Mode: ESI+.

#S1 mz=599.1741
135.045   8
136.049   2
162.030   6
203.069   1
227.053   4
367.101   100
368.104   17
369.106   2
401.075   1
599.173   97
Ion C28H32NaO13+, likely [M+Na]+ of C28H32O13; structure open. (p = 0.89). It comes off at 5.3 min.
Peak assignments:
- m/z 599.173 precursor
- m/z 367.101 C15H20NaO9+
- m/z 135.045 C8H7O2+

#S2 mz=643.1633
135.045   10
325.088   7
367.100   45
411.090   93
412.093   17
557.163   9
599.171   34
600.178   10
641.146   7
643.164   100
No annotation. It comes off at 5.0 min.

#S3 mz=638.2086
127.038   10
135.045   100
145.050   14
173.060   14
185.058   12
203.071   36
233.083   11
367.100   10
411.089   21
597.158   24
Ion C29H36NO15+, likely [M+NH4]+ of C29H32O15; structure open. Another ion of the same compound would help confirm this. (p = 0.89). It comes off at 5.0 min.
Peak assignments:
- m/z 233.083 C13H13O4+
- m/z 203.071 C12H11O3+
- m/z 173.060 C11H9O2+
- m/z 145.050 C6H9O4+
- m/z 135.045 C8H7O2+

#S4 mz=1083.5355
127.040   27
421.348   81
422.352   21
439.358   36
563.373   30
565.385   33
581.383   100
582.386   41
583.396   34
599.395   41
Low-mass fragments fit 127.040 C6H7O3+. It comes off at 5.5 min.

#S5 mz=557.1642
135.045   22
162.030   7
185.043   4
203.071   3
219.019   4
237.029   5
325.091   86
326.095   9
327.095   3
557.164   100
[M+Na]+ of C26H30O12; a weak lead is COc1cc(OC2OCC3C(c4ccc5c(c4)OCO5)OCC23)ccc1OC1OC(CO)C(O)C(O)C1O or something close to it. (p = 0.68). It comes off at 4.8 min.
Peak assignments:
- m/z 557.164 precursor
- m/z 325.091 C13H18NaO8+
- m/z 185.043 C6H10NaO5+
- m/z 135.045 C8H7O2+
Structure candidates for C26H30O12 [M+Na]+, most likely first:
- COc1cc(OC2OCC3C(c4ccc5c(c4)OCO5)OCC23)ccc1OC1OC(CO)C(O)C(O)C1O, p=0.68
- something else, p=0.32

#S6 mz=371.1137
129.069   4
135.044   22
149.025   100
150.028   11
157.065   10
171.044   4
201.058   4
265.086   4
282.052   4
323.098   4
[M+H]+ of C20H18O7; a weak lead is OC1OCC2C(c3ccc4c(c3)OCO4)OC(c3ccc4c(c3)OCO4)C12 or something close to it. Class: Furanoid lignans. (p = 0.50). It comes off at 5.4 min.
Peak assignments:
- m/z 157.065 C11H9O+
- m/z 149.025 C8H5O3+
- m/z 135.044 C8H7O2+
Structure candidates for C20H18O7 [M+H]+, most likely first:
- Sesaminone, O=C(c1ccc2c(c1)OCO2)C1COC(c2ccc3c(c2)OCO3)C1CO, p=0.15
- 4-Hydroxysesamin, OC1OC(c2ccc3c(c2)OCO3)C2COC(c3ccc4c(c3)OCO4)C12, p=0.09
- paulownin, OC12COC(c3ccc4c(c3)OCO4)C1COC2c1ccc2c(c1)OCO2, p=0.07
- OC1OCC2C(c3ccc4c(c3)OCO4)OC(c3ccc4c(c3)OCO4)C12, p=0.03
- OC1(c2ccc3c(c2)OCO3)OCC2C(c3ccc4c(c3)OCO4)OCC21 (in silico), p=0.03
- something else, p=0.63

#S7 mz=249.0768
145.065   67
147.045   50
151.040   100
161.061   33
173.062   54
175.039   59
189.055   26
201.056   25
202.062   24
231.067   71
Precursor loses H2O to 231.067, C2H4O2 to 189.055. It comes off at 4.6 min.

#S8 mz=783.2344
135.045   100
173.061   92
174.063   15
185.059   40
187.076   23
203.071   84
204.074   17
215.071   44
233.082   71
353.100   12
Best ion formula, uncertain: C35H43O20+. (p = 0.79). It comes off at 4.7 min.
Peak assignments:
- m/z 233.082 C13H13O4+
- m/z 215.071 C13H11O3+
- m/z 203.071 C12H11O3+
- m/z 187.076 C12H11O2+
- m/z 173.061 C11H9O2+
- m/z 135.045 C8H7O2+

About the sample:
Source given for the study: food metagenome
Acquired on: maXis
Preparation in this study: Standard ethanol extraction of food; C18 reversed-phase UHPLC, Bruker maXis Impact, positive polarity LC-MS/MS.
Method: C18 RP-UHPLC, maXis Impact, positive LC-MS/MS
Material: Hummus
Extract: ethanol
Project: GFOP - Food - Plate13 complex
Accession: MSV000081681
